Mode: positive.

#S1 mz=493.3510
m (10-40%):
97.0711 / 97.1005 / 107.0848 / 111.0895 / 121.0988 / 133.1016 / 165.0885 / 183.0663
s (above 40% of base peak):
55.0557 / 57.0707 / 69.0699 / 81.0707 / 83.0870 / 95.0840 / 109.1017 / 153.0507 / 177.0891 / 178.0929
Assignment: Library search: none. No formula scored well. By mass alone: 133.1016 C10H13+, 109.1017 C8H13+, 107.0848 C8H11+, 97.1005 C7H13+, 81.0707 C6H9+, 69.0699 C5H9+, 57.0707 C4H9+. Eluted at 2903 s.

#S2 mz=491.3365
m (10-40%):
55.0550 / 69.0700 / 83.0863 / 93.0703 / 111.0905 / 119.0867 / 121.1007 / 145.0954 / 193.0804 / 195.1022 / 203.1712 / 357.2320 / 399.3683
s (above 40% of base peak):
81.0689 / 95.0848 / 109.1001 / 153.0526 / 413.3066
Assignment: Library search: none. No formula scored well. By mass alone: 145.0954 C6H13N2O2+, 121.1007 C9H13+, 95.0848 C7H11+, 93.0703 C7H9+, 83.0863 C6H11+, 69.0700 C5H9+, 55.0550 C4H7+. Eluted at 2911 s.

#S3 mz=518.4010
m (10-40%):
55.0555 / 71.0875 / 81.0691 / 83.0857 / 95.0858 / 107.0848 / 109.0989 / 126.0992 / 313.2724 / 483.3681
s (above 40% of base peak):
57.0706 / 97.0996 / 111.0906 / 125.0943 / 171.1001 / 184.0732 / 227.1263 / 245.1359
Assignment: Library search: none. Tentative formulas, best first: C28H56NO7+ (score 0.28, explains 76%). By mass alone: 107.0848 C8H11+, 97.0996 C7H13+, 95.0858 C7H11+, 83.0857 C6H11+, 81.0691 C6H9+, 57.0706 C4H9+. Eluted at 2933 s.

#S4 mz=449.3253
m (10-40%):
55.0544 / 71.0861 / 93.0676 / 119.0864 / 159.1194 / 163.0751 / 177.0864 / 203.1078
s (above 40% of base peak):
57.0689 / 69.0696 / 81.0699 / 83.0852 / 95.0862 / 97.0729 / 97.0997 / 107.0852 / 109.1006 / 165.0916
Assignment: Ion formula probably C27H45O5+. Eluted at 2945 s.

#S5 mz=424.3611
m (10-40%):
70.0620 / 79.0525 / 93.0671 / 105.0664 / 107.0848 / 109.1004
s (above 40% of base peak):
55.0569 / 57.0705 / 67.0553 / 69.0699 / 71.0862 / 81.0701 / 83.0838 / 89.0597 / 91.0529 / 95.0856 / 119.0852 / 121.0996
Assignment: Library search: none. No formula scored well. By mass alone: 119.0852 C9H11+, 109.1004 C8H13+, 107.0848 C8H11+, 95.0856 C7H11+, 89.0597 C4H9O2+, 81.0701 C6H9+, 71.0862 C5H11+, 69.0699 C5H9+, 57.0705 C4H9+. Commonly read as 89.0597 (polyethylene glycol unit), though other structures fit. Eluted at 2947 s.

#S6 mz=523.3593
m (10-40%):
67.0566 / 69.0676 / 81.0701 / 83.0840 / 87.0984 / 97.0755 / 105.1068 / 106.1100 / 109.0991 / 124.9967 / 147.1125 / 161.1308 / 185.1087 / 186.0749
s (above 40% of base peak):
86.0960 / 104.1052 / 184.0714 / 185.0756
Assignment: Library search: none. No formula scored well. By mass alone: 104.1052 C5H14NO+, 97.0755 C5H9N2+, 86.0960 C5H12N+, 83.0840 C6H11+, 81.0701 C6H9+. Commonly read as 104.1052 (choline), though other structures fit. Eluted at 2957 s.

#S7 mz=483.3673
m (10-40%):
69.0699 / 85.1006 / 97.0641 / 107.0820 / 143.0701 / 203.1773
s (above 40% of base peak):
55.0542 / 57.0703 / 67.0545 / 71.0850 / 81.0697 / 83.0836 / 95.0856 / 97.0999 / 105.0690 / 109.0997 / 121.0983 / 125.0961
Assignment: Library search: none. Tentative formulas, best first: C28H51O6+ (score 0.59, explains 81%). The first would be C28H50O6 as [M+H]+. Under C28H51O6+: peaks explained: 203.1773 C15H23+, 143.0701 C7H11O3+, 125.0961 C8H13O+, 109.0997 C8H13+, 105.0690 C8H9+, 97.0999 C7H13+, 97.0641 C6H9O+, 95.0856 C7H11+, 85.1006 C6H13+, 81.0697 C6H9+, 71.0850 C5H11+, 69.0699 C5H9+, 67.0545 C5H7+, 57.0703 C4H9+, 55.0542 C4H7+. Eluted at 2962 s.

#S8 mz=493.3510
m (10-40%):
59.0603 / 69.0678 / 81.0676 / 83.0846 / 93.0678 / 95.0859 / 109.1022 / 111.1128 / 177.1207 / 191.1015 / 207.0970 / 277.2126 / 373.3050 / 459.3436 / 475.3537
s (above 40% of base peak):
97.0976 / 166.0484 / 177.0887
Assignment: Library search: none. No formula scored well. By mass alone: 95.0859 C7H11+, 83.0846 C6H11+, 59.0603 C2H7N2+. Eluted at 2967 s.

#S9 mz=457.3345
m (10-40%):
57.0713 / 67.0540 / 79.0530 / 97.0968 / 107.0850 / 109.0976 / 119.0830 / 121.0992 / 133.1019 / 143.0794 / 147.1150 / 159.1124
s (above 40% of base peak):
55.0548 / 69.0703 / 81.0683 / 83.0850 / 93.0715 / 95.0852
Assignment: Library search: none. No formula scored well. By mass alone: 107.0850 C8H11+, 95.0852 C7H11+, 83.0850 C6H11+, 69.0703 C5H9+, 67.0540 C5H7+, 55.0548 C4H7+. Eluted at 2969 s.

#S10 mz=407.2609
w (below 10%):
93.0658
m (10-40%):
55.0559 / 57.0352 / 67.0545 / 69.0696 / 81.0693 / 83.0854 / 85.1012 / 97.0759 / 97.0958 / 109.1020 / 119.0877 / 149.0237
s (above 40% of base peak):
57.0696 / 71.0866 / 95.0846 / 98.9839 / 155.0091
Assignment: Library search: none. No formula scored well. By mass alone: 97.0759 C5H9N2+, 95.0846 C7H11+, 85.1012 C6H13+, 83.0854 C6H11+, 81.0693 C6H9+, 69.0696 C5H9+, 67.0545 C5H7+, 57.0696 C4H9+. Eluted at 2972 s.

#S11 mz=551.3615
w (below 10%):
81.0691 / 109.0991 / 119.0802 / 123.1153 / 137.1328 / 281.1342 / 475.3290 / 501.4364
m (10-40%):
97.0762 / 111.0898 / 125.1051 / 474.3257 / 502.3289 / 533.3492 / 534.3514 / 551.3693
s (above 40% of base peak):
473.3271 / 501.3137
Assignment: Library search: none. No formula scored well. Precursor loses H2O to 533.3492. By mass alone: 137.1328 C10H17+, 119.0802 C4H11N2O2+, 97.0762 C5H9N2+, 81.0691 C6H9+. Eluted at 2973 s.

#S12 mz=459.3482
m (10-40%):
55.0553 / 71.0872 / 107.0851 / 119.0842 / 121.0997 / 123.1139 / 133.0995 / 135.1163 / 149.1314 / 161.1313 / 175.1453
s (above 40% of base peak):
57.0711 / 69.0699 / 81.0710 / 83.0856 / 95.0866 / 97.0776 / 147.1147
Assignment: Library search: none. No formula scored well. By mass alone: 161.1313 C12H17+, 149.1314 C11H17+, 135.1163 C10H15+, 107.0851 C8H11+, 83.0856 C6H11+, 69.0699 C5H9+. Eluted at 2977 s.

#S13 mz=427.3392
m (10-40%):
67.0553 / 85.1015 [C6H13+] / 107.0853 [C8H11+] / 109.1007 [C8H13+] / 121.1011 [C9H13+] / 123.1138 / 133.1003 [C10H13+] / 135.1165 [C10H15+] / 147.1170 [C11H15+] / 381.3187
s (above 40% of base peak):
55.0541 [C4H7+] / 57.0697 [C4H9+] / 69.0709 / 71.0856 [C5H11+] / 81.0691 [C6H9+] / 83.0834 / 93.0680 / 95.0847 [C7H11+]
Assignment: Ion formula probably C25H47O5+. Eluted at 2978 s.

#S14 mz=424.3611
w (below 10%):
55.0552 / 69.0714 / 73.0641 [C4H9O+] / 81.0685 [C6H9+] / 90.0627 / 93.0685 [C7H9+] / 95.0839 [C7H11+] / 97.1031 / 109.1023 / 119.0823 / 121.0981 / 177.1104
m (10-40%):
71.0857 [C5H11+] / 83.0867 / 85.1009 [C6H13+] / 133.0862
s (above 40% of base peak):
57.0706 [C4H9+] / 89.0598
Assignment: [M+NH4]+ of C22H46O6; a weak lead is Laureth-5, CCCCCCCCCCCCOCCOCCOCCOCCOCCO or something close to it. Class: Organooxygen compounds. Eluted at 2989 s.
Possible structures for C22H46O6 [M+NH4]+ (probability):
- 0.65 Laureth-5, CCCCCCCCCCCCOCCOCCOCCOCCOCCO
- 0.07 CCCCCC(C)CCCCCOCCOCCOCCOCCOCCO
- 0.06 CCCCCCCCC(C)CCOCCOCCOCCOCCOCCO
- 0.03 CCCCCCC(C)CCCCOCCOCCOCCOCCOCCO
- 0.19 something else

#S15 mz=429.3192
w (below 10%):
57.0704 [C4H9+] / 67.0562 / 69.0698 [C5H9+] / 71.0473 / 79.0524 / 81.0707 [C6H9+] / 93.0673 / 95.0821 / 97.0639 [C6H9O+] / 105.0712 / 107.0839 [C8H11+] / 119.0844 [C9H11+] / 121.0981 / 135.1190 / 147.1177 / 157.0923
m (10-40%):
55.0548 [C4H7+]
s (above 40% of base peak):
429.3171 [C22H46NaO6+ precursor]
Assignment: [M+Na]+ of C22H46O6; a weak lead is Laureth-5, CCCCCCCCCCCCOCCOCCOCCOCCOCCO or something close to it. Class: Organooxygen compounds. This ion alone may not settle the call. Eluted at 2991 s.

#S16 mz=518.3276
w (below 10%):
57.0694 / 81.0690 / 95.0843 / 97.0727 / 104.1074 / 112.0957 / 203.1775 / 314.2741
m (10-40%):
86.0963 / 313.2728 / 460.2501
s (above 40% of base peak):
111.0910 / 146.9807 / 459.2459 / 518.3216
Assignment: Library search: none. No formula scored well. By mass alone: 111.0910 C6H11N2+, 104.1074 C5H14NO+, 86.0963 C5H12N+. Eluted at 2992 s.

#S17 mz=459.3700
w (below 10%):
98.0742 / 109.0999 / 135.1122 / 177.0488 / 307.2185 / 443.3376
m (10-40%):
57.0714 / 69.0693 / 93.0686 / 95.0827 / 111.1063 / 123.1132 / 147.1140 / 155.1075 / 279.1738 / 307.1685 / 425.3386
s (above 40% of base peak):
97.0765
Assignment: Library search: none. No formula scored well. By mass alone: 97.0765 C5H9N2+, 69.0693 C5H9+. Eluted at 2993 s.

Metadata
Sample origin: Sarcandra hainanensis
Acquired on: 6520B Q-TOF LC/MS
Sample: material: plant extract
Study: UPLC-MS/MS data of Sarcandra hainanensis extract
